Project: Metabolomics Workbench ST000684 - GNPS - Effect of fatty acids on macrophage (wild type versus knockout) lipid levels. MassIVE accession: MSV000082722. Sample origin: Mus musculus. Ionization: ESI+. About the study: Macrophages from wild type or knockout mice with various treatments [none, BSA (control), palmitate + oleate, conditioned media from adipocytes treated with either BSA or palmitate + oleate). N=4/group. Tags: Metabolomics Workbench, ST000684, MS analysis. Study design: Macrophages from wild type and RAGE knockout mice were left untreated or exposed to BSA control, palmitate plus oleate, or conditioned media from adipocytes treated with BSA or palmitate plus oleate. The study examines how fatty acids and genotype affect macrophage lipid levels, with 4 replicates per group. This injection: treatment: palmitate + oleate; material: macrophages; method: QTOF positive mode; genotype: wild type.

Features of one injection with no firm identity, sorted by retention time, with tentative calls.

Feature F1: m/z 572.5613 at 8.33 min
peaks = [(572.5627,12,"precursor"),(555.5349,48,"C35H71O4+"),(554.5823,2),(537.5243,100,"C35H69O3+"),(313.2743,84,"C19H37O3+")]
What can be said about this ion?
Ion formula probably C35H74NO4+.

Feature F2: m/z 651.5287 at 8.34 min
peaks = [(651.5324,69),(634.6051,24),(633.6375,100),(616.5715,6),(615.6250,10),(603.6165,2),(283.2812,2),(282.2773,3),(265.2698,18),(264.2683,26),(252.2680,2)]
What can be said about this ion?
Ion formula probably C41H72NaO4+. This ion alone may not settle the call. Some main peaks are unassigned, so the spectrum may be mixed.

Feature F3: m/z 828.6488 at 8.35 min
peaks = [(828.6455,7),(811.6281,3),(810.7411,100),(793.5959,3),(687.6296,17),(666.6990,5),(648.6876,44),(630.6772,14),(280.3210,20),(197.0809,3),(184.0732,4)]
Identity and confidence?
Composition C47H91NO8P+; not identified further. A better scan would help confirm this. Some main peaks are unassigned, so the spectrum may be mixed.

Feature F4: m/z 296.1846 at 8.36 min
peaks = [(279.1594,15,"C16H23O4+"),(205.0856,14),(149.0233,100,"C8H5O3+"),(121.0284,4,"C7H5O2+")]
What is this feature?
Likely Dibutyl phthalate, CCCCOC(=O)c1ccccc1C(=O)OCCCC or a close isomer (C16H22O4, [M+NH4]+). Likely class: Benzene and substituted derivatives. (p = 0.90).
Ranked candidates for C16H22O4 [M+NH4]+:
45% Dibutyl phthalate, CCCCOC(=O)c1ccccc1C(=O)OCCCC
3% Diisobutyl phthalate, CC(C)COC(=O)c1ccccc1C(=O)OCC(C)C
52% none of these

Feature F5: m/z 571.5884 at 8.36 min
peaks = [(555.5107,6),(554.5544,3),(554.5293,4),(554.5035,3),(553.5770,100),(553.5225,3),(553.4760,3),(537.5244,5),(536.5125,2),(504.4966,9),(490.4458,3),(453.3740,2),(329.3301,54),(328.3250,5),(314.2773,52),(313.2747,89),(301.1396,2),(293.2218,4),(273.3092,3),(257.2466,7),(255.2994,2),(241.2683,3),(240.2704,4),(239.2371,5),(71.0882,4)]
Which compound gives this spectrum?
Mass differences fit H2O to 553.5770. Candidate ion formulas, none certain: C34H75N4O2+ (score 0.10, explains 50%).

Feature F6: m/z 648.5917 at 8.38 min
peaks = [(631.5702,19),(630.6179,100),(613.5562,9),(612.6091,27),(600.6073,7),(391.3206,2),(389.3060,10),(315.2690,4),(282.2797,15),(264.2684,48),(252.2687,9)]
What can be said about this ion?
Composition C41H78NO4+; not identified further. Some main peaks are unassigned, so the spectrum may be mixed.

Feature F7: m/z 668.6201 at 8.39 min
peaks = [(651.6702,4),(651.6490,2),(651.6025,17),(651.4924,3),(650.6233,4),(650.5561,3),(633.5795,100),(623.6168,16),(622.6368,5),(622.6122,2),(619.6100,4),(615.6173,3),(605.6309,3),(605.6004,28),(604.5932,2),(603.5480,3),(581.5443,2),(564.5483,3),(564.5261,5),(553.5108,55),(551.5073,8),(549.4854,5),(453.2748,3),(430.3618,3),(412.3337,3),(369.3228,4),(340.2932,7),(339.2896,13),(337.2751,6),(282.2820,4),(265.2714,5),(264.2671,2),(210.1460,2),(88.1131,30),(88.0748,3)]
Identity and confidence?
Likely formula C41H78O5 ([M+NH4]+, ion C41H82NO5+).

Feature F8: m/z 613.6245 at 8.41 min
peaks = [(597.6151,2),(596.5980,59,"C38H78NO3+"),(596.5276,3),(579.5897,3),(579.5327,30),(578.5845,100,"C38H76NO2+"),(578.5177,25),(341.3024,6),(340.2891,10),(339.2886,45),(335.1255,3),(328.3243,27),(314.2752,9),(313.2738,13,"C19H37O3+"),(267.2874,2),(265.2720,19),(264.2678,21,"C18H34N+")]
Best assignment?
Probably Cer 38:0;O2, C38H77NO3, as [M+NH4]+. (p = 0.76)

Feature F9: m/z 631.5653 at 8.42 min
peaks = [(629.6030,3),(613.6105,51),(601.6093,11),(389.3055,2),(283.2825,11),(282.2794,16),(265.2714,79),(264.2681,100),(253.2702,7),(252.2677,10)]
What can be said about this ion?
Composition C41H75O4+; not identified further. This ion alone may not settle the call.

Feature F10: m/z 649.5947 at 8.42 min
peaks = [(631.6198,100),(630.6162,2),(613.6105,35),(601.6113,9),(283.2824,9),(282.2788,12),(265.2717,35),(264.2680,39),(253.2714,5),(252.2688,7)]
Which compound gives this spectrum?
Ion formula probably C41H78NO4+. The selected precursor is its M+1 isotope peak.

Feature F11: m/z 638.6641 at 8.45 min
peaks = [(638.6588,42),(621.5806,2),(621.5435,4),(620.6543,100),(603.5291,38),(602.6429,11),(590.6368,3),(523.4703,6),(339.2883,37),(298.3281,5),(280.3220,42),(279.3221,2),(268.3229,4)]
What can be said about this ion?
Mass differences fit H2O to 620.6543, 2 H2O to 602.6429.

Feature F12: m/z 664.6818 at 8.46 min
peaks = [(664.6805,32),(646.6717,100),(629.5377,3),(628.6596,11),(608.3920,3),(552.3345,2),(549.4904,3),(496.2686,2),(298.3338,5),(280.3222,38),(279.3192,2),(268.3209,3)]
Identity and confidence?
Mass differences fit H2O to 646.6717, 2 H2O to 628.6596.

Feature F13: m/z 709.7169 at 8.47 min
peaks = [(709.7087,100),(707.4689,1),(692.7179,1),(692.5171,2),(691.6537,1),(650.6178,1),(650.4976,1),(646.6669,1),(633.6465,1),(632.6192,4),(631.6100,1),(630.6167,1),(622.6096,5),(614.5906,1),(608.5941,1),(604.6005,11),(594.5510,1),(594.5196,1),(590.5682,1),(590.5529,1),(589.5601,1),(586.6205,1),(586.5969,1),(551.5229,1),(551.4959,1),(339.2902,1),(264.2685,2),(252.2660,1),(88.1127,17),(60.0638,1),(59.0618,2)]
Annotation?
Small ions: 88.1127 C5H14N+. Candidate ion formulas, none certain: C45H93N2O3+ (score 0.13, explains 31%).

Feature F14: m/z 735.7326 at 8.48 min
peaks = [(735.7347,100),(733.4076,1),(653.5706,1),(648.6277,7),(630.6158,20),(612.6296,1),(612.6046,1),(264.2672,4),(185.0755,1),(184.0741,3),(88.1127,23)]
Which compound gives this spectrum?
Small ions: 88.1127 C5H14N+. Candidate ion formulas, none certain: C47H95N2O3+ (score 0.24, explains 52%).

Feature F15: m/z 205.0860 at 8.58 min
peaks = [(205.0852,8,"precursor"),(188.0701,3),(169.9610,4),(163.9691,11),(149.0225,100,"C8H5O3+"),(127.9576,2),(122.9400,3),(121.0284,11,"C7H5O2+"),(93.0332,4,"C6H5O+")]
Which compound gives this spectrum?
Likely Monobutyl phthalate, CCCCOC(=O)c1ccccc1C(=O)O or a close isomer (C12H14O4, [M+H-H2O]+). Likely class: Benzene and substituted derivatives. (p = 0.83).
Ranked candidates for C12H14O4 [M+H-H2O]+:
40% Monobutyl phthalate, CCCCOC(=O)c1ccccc1C(=O)O
60% none of these
